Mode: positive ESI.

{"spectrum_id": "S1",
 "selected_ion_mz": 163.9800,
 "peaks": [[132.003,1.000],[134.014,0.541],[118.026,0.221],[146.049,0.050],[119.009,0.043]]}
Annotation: Reads as inorganic or metal-containing ion. A better scan would help confirm this. Estimated probability 0.78. Observed at 1.0 min.

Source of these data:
Source: Homo sapiens
Acquired on: LTQ Orbitrap Velos (Thermo Scientific)
Study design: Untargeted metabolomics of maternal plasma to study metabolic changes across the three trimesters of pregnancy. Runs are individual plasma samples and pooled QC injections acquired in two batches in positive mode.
Material: maternal plasma
Dataset: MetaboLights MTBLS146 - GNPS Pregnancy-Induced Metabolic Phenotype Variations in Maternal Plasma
